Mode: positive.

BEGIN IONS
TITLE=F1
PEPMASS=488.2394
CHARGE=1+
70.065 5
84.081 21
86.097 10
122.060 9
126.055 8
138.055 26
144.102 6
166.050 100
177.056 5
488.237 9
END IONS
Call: Ranked ion formulas (unconfirmed): C23H39NO8P+, score 0.53. Assuming C23H39NO8P+: main product ions: 166.050 C8H8NO3+, 144.102 C7H14NO2+, 138.055 C7H8NO2+, 126.055 C6H8NO2+, 122.060 C7H8NO+, 86.097 C5H12N+, 84.081 C5H10N+, 70.065 C4H8N+. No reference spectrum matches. It comes off at 3.2 min.

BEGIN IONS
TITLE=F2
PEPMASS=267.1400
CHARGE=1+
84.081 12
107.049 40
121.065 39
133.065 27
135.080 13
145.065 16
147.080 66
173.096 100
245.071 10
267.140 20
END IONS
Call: Low-mass fragments fit 135.080 C9H11O+, 121.065 C8H9O+, 107.049 C7H7O+. No confident formula. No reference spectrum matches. It comes off at 3.2 min.

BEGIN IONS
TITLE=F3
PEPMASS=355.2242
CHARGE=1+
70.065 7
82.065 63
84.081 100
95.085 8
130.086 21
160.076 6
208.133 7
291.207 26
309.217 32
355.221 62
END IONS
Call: Low-mass fragments fit 130.086 C6H12NO2+, 95.085 C7H11+, 84.081 C5H10N+, 82.065 C5H8N+, 70.065 C4H8N+. Often a marker: 84.081 (lysine or pipecolate immonium); isomers are possible. No confident formula. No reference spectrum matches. It comes off at 3.4 min.

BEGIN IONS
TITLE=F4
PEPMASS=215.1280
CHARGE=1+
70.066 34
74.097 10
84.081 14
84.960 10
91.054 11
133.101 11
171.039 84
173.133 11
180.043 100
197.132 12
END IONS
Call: Low-mass fragments fit 84.081 C5H10N+, 74.097 C4H12N+, 70.066 C4H8N+. Often a marker: 70.066 (proline immonium); isomers are possible. No confident formula. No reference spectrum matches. It comes off at 3.2 min.

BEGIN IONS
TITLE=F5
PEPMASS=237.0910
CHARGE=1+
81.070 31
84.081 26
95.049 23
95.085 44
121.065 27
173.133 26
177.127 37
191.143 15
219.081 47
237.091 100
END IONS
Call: Losses from the precursor: H2O to 219.081. Low-mass fragments fit 95.085 C7H11+, 84.081 C5H10N+, 81.070 C6H9+. Often a marker: 84.081 (lysine or pipecolate immonium); isomers are possible. No confident formula. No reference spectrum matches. It comes off at 3.3 min.

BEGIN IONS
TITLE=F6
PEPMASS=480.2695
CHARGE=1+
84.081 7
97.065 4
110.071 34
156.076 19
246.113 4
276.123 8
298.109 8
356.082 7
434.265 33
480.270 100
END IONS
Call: Losses from the precursor: CH2O2 to 434.265. Ranked ion formulas (unconfirmed): C24H38N3O7+, score 0.65. Top candidate: [M+H]+ of C24H37N3O7. Assuming C24H38N3O7+: fragment formulas: 434.265 C23H36N3O5+, 276.123 C15H18NO4+, 246.113 C14H16NO3+, 156.076 C6H10N3O2+, 110.071 C5H8N3+, 97.065 C6H9O+, 84.081 C5H10N+. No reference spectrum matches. It comes off at 3.3 min.

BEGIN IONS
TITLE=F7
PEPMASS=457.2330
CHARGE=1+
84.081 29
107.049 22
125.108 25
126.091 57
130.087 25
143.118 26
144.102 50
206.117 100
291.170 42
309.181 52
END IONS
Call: Ranked ion formulas (unconfirmed): C25H33N2O6+, score 0.58. Top candidate: [M+H]+ of C25H32N2O6. Assuming C25H33N2O6+: peaks explained: 309.181 C16H25N2O4+, 291.170 C16H23N2O3+, 206.117 C12H16NO2+, 144.102 C7H14NO2+, 143.118 C7H15N2O+, 130.087 C6H12NO2+, 126.091 C7H12NO+, 125.108 C7H13N2+, 107.049 C7H7O+, 84.081 C5H10N+. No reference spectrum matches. It comes off at 3.4 min.

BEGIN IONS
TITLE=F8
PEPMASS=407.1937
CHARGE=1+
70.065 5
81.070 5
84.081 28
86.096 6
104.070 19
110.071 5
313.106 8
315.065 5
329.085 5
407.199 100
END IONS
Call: Low-mass fragments fit 110.071 C5H8N3+, 104.070 C4H10NO2+, 86.096 C5H12N+, 84.081 C5H10N+, 81.070 C6H9+, 70.065 C4H8N+. Often a marker: 110.071 (histidine immonium), 86.096 (leucine or isoleucine immonium), 84.081 (lysine or pipecolate immonium); isomers are possible. Ranked ion formulas (unconfirmed): C20H23N8O2+, score 0.09. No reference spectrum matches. It comes off at 3.3 min.

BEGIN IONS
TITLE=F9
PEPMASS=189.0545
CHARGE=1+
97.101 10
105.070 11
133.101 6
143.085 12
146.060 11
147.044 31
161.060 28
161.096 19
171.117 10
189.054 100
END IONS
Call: Losses from the precursor: CO to 161.060, C2H2O to 147.044. No confident formula. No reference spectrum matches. It comes off at 3.3 min.

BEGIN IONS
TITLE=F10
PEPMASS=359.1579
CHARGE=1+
84.081 4 C5H10N+
86.096 5 C5H12N+
123.044 3 C7H7O2+
191.070 2 C11H11O3+
204.063 52 C9H11NNaO3+
206.042 9 C8H9NNaO4+
221.066 3
313.107 11
327.131 3 C16H20N2NaO4+
359.157 100 C17H24N2NaO5+ (precursor)
END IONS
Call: Tentative composition C17H24N2NaO5+. Estimated probability 0.62. It comes off at 3.2 min.

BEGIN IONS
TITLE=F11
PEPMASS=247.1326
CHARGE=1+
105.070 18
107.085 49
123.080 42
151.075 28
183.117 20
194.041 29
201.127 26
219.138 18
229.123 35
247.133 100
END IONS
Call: Losses from the precursor: H2O to 229.123, CO to 219.138, CH2O2 to 201.127, CH2O2 + H2O to 183.117. Low-mass fragments fit 123.080 C8H11O+, 107.085 C8H11+, 105.070 C8H9+. No confident formula. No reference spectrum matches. It comes off at 3.4 min.

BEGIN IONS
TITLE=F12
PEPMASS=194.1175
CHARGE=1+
58.066 20 C3H8N+
71.952 6
105.070 3 C8H9+
107.049 3 C7H7O+
133.101 4 C10H13+
135.044 67 C8H7O2+
136.047 2
171.037 5
189.043 4
194.117 100 C11H16NO2+ (precursor)
END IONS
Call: [M]+ of C11H16NO2; a weak lead is (4-carboxyphenyl)methyl-trimethylazanium, C[N+](C)(C)Cc1ccc(C(=O)O)cc1 or something close to it. Estimated probability 0.51. It comes off at 3.2 min.
Possible structures for C11H16NO2 [M]+ (probability): (4-carboxyphenyl)methyl-trimethylazanium, C[N+](C)(C)Cc1ccc(C(=O)O)cc1, p=48%; (3-carboxyphenyl)methyl-trimethylazanium, C[N+](C)(C)Cc1cccc(C(=O)O)c1, p=6%; something else, p=46%

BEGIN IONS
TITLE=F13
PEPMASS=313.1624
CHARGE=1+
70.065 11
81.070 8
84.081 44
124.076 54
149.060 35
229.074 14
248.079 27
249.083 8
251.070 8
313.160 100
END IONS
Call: Low-mass fragments fit 124.076 C7H10NO+, 84.081 C5H10N+, 81.070 C6H9+, 70.065 C4H8N+. Often a marker: 84.081 (lysine or pipecolate immonium), 70.065 (proline immonium); isomers are possible. No confident formula. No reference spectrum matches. It comes off at 3.2 min.

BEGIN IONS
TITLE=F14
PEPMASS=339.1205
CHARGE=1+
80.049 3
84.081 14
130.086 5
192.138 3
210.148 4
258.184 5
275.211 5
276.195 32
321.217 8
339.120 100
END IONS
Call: Low-mass fragments fit 130.086 C6H12NO2+, 84.081 C5H10N+, 80.049 C5H6N+. Often a marker: 84.081 (lysine or pipecolate immonium); isomers are possible. No confident formula. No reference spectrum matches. It comes off at 3.3 min.

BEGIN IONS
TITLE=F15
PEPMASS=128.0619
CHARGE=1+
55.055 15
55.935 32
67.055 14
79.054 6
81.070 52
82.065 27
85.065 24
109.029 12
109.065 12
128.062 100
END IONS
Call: Low-mass fragments fit 67.055 C5H7+. No confident formula. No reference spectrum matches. It comes off at 3.4 min.

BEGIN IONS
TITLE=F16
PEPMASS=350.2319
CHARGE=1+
70.065 8 C4H8N+
84.081 87 C5H10N+
86.097 11 C5H12N+
110.071 11
130.086 11 C6H12NO2+
157.049 8 C7H9O4+
190.123 10 C12H16NO+
222.186 24 C14H24NO+
304.202 27 C19H28O3+•
350.234 100 C20H32NO4+ (precursor)
END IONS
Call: Tentative composition C20H32NO4+. Estimated probability 0.82. It comes off at 3.2 min.

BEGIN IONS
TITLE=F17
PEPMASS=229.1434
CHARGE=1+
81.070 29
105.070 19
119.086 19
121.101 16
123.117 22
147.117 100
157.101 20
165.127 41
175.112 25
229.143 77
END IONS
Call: Losses from the precursor: 3 H2O to 175.112, CH2O2 + H2O to 165.127. Low-mass fragments fit 165.127 C11H17O+, 123.117 C9H15+, 121.101 C9H13+, 81.070 C6H9+. No confident formula. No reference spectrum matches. It comes off at 3.4 min.

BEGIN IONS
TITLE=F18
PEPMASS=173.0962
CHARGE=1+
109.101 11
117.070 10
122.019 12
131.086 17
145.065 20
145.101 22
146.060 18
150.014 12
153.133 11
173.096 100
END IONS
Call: Losses from the precursor: CO to 145.101, C2H4 to 145.065, C2H2O to 131.086. Low-mass fragments fit 145.101 C11H13+, 131.086 C10H11+, 117.070 C9H9+, 109.101 C8H13+. No confident formula. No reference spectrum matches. It comes off at 3.2 min.

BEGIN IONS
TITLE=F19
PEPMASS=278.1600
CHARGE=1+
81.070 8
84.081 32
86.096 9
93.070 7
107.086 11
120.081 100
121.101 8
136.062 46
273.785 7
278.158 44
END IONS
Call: Low-mass fragments fit 136.062 C5H6N5+, 86.096 C5H12N+, 84.081 C5H10N+, 81.070 C6H9+. Often a marker: 136.062 (protonated adenine), 84.081 (lysine or pipecolate immonium); isomers are possible. No confident formula. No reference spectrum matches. It comes off at 3.3 min.

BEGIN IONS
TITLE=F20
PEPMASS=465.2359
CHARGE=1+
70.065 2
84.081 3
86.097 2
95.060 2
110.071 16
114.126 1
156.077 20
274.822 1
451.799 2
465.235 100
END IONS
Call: Tentative composition C25H34N2NaO5+. This ion alone may not settle the call. It comes off at 3.3 min.

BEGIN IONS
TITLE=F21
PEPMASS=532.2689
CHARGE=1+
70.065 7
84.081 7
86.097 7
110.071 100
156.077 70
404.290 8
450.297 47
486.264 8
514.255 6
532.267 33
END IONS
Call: Low-mass fragments fit 156.077 C6H10N3O2+, 110.071 C5H8N3+, 86.097 C5H12N+, 84.081 C5H10N+, 70.065 C4H8N+. Often a marker: 110.071 (histidine immonium); isomers are possible. Ranked ion formulas (unconfirmed): C24H42N3O8S+, score 0.44. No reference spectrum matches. It comes off at 3.4 min.

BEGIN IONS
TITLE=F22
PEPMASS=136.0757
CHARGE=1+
67.055 25 C5H7+
79.054 34 C6H7+
81.070 22 C6H9+
91.054 73 C7H7+
93.070 55 C7H9+
95.049 18 C6H7O+
95.085 14
107.085 75
108.089 19
136.076 100 C8H10NO+ (precursor)
END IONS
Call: The ion is C8H10NO+. Estimated probability 1.00. It comes off at 3.2 min.

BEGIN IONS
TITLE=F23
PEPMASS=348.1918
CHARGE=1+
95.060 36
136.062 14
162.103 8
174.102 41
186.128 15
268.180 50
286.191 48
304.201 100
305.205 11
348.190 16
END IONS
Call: Losses from the precursor: CO2 to 304.201. Ranked ion formulas (unconfirmed): C18H26N3O4+, score 0.80. Top candidate: [M+H]+ of C18H25N3O4. Assuming C18H26N3O4+: peaks explained: 304.201 C17H26N3O2+, 286.191 C17H24N3O+, 268.180 C17H22N3+, 186.128 C13H16N+, 174.102 C10H12N3+, 162.103 C9H12N3+, 95.060 C5H7N2+. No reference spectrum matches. It comes off at 3.3 min.

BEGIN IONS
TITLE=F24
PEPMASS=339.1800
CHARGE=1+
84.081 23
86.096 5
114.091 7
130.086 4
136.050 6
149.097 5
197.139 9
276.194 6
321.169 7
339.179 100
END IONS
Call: Losses from the precursor: H2O to 321.169. Low-mass fragments fit 130.086 C6H12NO2+, 114.091 C6H12NO+, 86.096 C5H12N+, 84.081 C5H10N+. Often a marker: 86.096 (leucine or isoleucine immonium), 84.081 (lysine or pipecolate immonium); isomers are possible. No confident formula. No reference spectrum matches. It comes off at 3.2 min.

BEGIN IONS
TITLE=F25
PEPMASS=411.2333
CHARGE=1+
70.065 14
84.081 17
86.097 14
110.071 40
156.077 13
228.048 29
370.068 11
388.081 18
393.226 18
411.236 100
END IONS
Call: Low-mass fragments fit 110.071 C5H8N3+, 86.097 C5H12N+, 84.081 C5H10N+, 70.065 C4H8N+. Often a marker: 110.071 (histidine immonium), 86.097 (leucine or isoleucine immonium), 84.081 (lysine or pipecolate immonium); isomers are possible. No confident formula. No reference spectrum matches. It comes off at 3.4 min.

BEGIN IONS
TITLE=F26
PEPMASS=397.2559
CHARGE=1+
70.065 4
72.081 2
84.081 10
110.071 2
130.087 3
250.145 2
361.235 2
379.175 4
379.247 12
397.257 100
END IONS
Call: Losses from the precursor: H2O to 379.247, 2 H2O to 361.235. Low-mass fragments fit 130.087 C6H12NO2+, 110.071 C5H8N3+, 84.081 C5H10N+, 72.081 C4H10N+, 70.065 C4H8N+. Often a marker: 110.071 (histidine immonium), 84.081 (lysine or pipecolate immonium), 70.065 (proline immonium); isomers are possible. No confident formula. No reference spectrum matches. It comes off at 3.4 min.

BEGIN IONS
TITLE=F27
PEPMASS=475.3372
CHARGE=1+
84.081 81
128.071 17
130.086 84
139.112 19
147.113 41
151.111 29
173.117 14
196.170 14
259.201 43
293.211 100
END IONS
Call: Low-mass fragments fit 173.117 C9H17O3+, 151.111 C10H15O+, 147.113 C6H15N2O2+, 139.112 C9H15O+, 130.086 C6H12NO2+, 128.071 C6H10NO2+, 84.081 C5H10N+. Often a marker: 84.081 (lysine or pipecolate immonium); isomers are possible. Ranked ion formulas (unconfirmed): C25H43N6O3+, score 0.08. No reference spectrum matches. It comes off at 3.3 min.

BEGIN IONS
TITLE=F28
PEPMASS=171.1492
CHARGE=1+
55.055 15 C4H7+
72.045 63 C3H6NO+
83.086 29 C6H11+
89.071 100 C3H9N2O+
89.940 14
107.950 13
125.961 17
130.966 34
148.977 69
171.149 100 C9H19N2O+ (precursor)
END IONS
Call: [M+H]+ of C9H18N2O; best candidate, uncertain: 3-Cyclohexyl-1,1-dimethylurea, CN(C)C(=O)NC1CCCCC1. Estimated probability 0.59. It comes off at 3.3 min.
Possible structures for C9H18N2O [M+H]+ (probability): 3-Cyclohexyl-1,1-dimethylurea, CN(C)C(=O)NC1CCCCC1, p=59%; something else, p=41%

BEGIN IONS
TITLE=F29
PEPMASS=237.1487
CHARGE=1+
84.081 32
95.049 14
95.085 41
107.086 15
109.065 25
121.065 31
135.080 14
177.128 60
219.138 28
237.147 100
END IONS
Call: Losses from the precursor: H2O to 219.138, C2H4O2 to 177.128. Low-mass fragments fit 135.080 C9H11O+, 121.065 C8H9O+, 109.065 C7H9O+, 107.086 C8H11+, 95.085 C7H11+, 95.049 C6H7O+, 84.081 C5H10N+. Often a marker: 84.081 (lysine or pipecolate immonium); isomers are possible. No confident formula. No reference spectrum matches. It comes off at 3.3 min.

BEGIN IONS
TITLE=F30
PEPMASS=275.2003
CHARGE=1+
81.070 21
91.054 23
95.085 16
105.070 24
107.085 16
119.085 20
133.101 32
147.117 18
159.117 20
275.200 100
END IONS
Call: Low-mass fragments fit 159.117 C12H15+, 147.117 C11H15+, 133.101 C10H13+, 119.085 C9H11+, 107.085 C8H11+, 105.070 C8H9+, 95.085 C7H11+, 91.054 C7H7+, 81.070 C6H9+. Often a marker: 91.054 (benzyl or tropylium); isomers are possible. No confident formula. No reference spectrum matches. It comes off at 3.3 min.

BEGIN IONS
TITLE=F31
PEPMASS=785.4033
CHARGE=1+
70.065 7 C4H8N+
84.081 20 C5H10N+
116.071 3
132.084 100 C6H14NS+
213.124 12
260.141 2
288.138 17
387.205 20
573.287 4
763.767 2
END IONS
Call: C38H57N8O8S+; most likely C38H56N8O8S as [M+H]+. No structure assigned. Estimated probability 0.77. It comes off at 3.3 min.
Possible structures for C38H56N8O8S [M+H]+ (probability): CSCCC(C(=O)NC(CCC(N)=O)C(=O)NC(C(=O)NC(Cc1c[nH]c2ccccc12)C(=O)N1CCCC1C(=O)N1CCCC1C(=O)O)C(C)C)N(C)C (in silico), p=10%; something else, p=90%

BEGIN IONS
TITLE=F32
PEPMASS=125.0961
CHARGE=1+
55.055 51 C4H7+
67.055 11 C5H7+
69.070 13 C5H9+
79.054 20 C6H7+
81.070 31 C6H9+
84.960 100
97.101 24 C7H13+
102.970 17
107.085 14 C8H11+
125.096 72 C8H13O+ (precursor)
END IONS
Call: C8H13O+; most likely C8H12O as [M+H]+. No structure assigned. Estimated probability 0.75. It comes off at 3.3 min.
Possible structures for C8H12O [M+H]+ (probability): 3,5-Dimethyl-2-cyclohexen-1-one, CC1=CC(=O)CC(C)C1, p=4%; 3,4-dimethylcyclohex-2-en-1-one, CC1=CC(=O)CCC1C, p=4%; 2,5-dimethylcyclohex-2-en-1-one, CC1=CCC(C)CC1=O, p=4%; something else, p=88%

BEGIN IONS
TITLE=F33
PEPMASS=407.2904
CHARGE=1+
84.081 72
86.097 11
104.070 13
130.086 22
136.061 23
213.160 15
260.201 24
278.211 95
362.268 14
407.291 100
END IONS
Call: Losses from the precursor: CH3NO to 362.268. Ranked ion formulas (unconfirmed): C23H39N2O4+, score 0.57. Top candidate: [M+H]+ of C23H38N2O4. Assuming C23H39N2O4+: peaks explained: 362.268 C22H36NO3+, 278.211 C17H28NO2+, 260.201 C17H26NO+, 213.160 C11H21N2O2+, 130.086 C6H12NO2+, 104.070 C4H10NO2+, 86.097 C5H12N+, 84.081 C5H10N+. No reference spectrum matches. It comes off at 3.2 min.

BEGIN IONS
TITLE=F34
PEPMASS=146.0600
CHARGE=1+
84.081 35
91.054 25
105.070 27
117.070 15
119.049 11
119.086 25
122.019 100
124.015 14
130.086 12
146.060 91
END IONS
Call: The ion is C9H8NO+. Much of the strong signal is not assigned to this ion. It comes off at 3.2 min.

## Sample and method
Source: Mus musculus
Acquired on: Q Exactive
Time: pre sleep deprivation
Method: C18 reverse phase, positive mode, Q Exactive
Material: stool
Latitude and longitude as deposited: 42.06 N, 87.67 W
Treatment: MV
Sleep: ad libitum
Strain: C57BL/6N
Extract: methanol-water (1:1)
Dataset: ONR Primary - Stool
Tags: sleep, GNPS, ONR, Stool, Metabolomics
